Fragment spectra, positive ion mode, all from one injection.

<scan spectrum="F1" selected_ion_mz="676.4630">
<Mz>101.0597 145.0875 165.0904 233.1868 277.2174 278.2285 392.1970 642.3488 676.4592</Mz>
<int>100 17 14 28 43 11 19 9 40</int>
<ann>"C5H9O2+" "" "C10H13O2+" "" "" "" "" "" "C35H66NO11+ precursor"</ann>
</scan>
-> C35H66NO11+; most likely C35H62O11 as [M+NH4]+. No structure assigned. A better scan would help confirm this. Confidence 0.92. Retention time: 441 s.
Candidates for C35H62O11 [M+NH4]+, with the chance of each: CCC(=O)OCCOCCOCCOCCOCCOCCOCCOCCOCCOc1ccc(C(C)(C)CC(C)(C)C)cc1 (in silico), p=10% | something else, p=90%

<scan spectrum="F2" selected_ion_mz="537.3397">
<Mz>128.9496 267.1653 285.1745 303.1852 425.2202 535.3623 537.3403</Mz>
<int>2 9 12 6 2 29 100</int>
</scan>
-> Best ion formula, uncertain: C28H50NaO8+. Another ion of the same compound would help confirm this. Retention time: 449 s.

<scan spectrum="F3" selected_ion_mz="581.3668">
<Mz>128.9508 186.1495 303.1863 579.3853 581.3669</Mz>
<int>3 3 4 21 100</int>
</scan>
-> The ion is C30H54NaO9+. Another ion of the same compound would help confirm this. Retention time: 451 s.

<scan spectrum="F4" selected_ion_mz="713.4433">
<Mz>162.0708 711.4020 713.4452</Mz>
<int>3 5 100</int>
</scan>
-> Best ion formula, uncertain: C36H66NaO12+. Another ion of the same compound would help confirm this. Retention time: 455 s.

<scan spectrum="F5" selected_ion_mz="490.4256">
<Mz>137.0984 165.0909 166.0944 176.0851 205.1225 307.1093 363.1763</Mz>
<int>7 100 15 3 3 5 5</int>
<ann>"" "C10H13O2+" "" "" "" "" ""</ann>
</scan>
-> The ion is C31H56NO3+. A better scan would help confirm this. Confidence 0.96. Retention time: 475 s.
Candidates for C31H52O3 [M+NH4]+, with the chance of each: alpha-TOCHOPHERYL ACETATE, CC(=O)Oc1c(C)c(C)c2c(c1C)CCC(C)(CCCC(C)CCCC(C)CCCC(C)C)O2, p=17% | something else, p=83%

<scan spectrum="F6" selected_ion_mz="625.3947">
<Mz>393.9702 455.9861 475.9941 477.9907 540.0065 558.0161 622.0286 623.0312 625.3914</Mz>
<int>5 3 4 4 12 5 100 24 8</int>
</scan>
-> Best ion formula, uncertain: C34H57O10+. The call may need more than this one scan. Some main peaks are unassigned, so the spectrum may be mixed. Retention time: 477 s.

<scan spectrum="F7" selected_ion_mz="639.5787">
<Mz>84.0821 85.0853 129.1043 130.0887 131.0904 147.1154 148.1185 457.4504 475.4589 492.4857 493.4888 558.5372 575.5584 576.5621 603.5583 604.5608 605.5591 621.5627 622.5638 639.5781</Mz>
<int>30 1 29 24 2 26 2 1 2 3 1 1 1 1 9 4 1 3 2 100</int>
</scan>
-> C37H75N4O4+; most likely C37H74N4O4 as [M+H]+. No structure assigned. Retention time: 492 s.

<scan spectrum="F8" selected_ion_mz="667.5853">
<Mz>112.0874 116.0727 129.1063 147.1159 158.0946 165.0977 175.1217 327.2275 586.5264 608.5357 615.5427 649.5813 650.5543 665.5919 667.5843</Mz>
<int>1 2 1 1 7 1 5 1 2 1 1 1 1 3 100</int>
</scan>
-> C37H75N6O4+; most likely C37H74N6O4 as [M+H]+. No structure assigned. Retention time: 498 s.

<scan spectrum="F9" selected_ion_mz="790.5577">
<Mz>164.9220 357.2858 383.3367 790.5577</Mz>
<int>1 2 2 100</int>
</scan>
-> Best ion formula, uncertain: C42H81NO10P+. A better scan would help confirm this. Retention time: 542 s.

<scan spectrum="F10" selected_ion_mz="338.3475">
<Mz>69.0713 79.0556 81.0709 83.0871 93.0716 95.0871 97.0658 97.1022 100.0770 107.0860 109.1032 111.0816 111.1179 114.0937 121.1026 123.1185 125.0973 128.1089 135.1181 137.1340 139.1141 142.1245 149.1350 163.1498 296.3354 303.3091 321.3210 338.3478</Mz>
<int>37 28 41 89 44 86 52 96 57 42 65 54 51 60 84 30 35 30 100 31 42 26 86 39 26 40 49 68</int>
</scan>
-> Precursor loses NH3 to 321.3210, H2O + NH3 to 303.3091. By mass alone: 107.0860 C8H11+. Retention time: 543 s.

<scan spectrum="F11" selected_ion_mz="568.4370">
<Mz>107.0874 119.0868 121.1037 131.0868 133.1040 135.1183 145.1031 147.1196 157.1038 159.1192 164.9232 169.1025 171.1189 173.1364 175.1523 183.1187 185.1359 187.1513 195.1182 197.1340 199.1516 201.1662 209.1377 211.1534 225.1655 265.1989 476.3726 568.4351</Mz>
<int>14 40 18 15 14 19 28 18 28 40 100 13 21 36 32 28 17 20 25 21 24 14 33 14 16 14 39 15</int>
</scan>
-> Unassigned. Retention time: 544 s.

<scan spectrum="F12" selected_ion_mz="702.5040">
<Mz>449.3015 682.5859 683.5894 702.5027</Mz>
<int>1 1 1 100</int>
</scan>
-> Best ion formula, uncertain: C38H73NO8P+. A better scan would help confirm this. Retention time: 546 s.

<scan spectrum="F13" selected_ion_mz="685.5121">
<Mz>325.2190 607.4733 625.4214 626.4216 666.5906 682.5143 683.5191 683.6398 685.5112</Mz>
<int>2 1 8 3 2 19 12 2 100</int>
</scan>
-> Likely inorganic or metal-containing ion. Confidence 0.65. Retention time: 580 s.

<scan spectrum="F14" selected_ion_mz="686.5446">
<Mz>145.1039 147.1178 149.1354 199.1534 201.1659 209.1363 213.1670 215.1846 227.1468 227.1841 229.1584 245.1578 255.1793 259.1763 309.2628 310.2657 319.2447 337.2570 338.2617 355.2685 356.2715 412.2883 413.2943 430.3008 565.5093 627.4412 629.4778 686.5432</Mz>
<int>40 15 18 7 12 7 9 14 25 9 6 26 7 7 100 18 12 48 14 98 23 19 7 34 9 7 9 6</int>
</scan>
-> Unassigned. Retention time: 596 s.

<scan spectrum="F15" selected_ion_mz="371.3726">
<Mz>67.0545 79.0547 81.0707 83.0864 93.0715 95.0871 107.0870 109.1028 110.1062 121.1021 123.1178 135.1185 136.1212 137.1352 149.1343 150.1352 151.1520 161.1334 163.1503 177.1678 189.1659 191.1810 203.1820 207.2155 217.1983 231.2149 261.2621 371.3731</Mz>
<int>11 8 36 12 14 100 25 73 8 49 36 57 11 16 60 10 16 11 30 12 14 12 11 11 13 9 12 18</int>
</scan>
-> By mass alone: 79.0547 C6H7+, 67.0545 C5H7+. Retention time: 630 s.

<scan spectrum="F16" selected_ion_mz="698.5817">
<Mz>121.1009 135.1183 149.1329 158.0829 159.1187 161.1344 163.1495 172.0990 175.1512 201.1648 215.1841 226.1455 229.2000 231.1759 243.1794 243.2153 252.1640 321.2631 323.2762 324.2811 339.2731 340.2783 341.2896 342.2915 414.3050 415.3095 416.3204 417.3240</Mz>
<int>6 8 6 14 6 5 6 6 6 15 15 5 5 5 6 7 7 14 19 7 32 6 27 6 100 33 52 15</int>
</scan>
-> By mass alone: 149.1329 C11H17+, 121.1009 C9H13+. Retention time: 632 s.

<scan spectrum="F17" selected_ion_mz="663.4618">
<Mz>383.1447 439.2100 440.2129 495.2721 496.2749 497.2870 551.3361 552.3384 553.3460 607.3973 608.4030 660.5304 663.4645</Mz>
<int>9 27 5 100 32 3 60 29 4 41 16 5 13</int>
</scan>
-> Precursor loses C4H8 to 607.3973. Ranked ion formulas (unconfirmed): C35H68O9P+ 0.19. Retention time: 652 s.

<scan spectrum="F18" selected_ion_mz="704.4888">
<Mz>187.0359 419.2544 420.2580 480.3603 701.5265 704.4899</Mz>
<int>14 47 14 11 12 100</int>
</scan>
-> Ranked ion formulas (unconfirmed): C37H71NO9P+ 0.09. Retention time: 683 s.

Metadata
Sample origin: Homo sapiens
Instrument: maXis
Study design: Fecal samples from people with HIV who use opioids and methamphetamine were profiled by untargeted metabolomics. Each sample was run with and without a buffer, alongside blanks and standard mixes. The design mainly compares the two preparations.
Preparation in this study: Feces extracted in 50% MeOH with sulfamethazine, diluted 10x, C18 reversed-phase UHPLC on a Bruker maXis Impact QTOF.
Method: C18 RP-UHPLC, Bruker maXis Impact
Clinical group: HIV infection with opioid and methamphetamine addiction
Treatment: no buffer
Material: feces
Extract: 50% methanol
Dataset: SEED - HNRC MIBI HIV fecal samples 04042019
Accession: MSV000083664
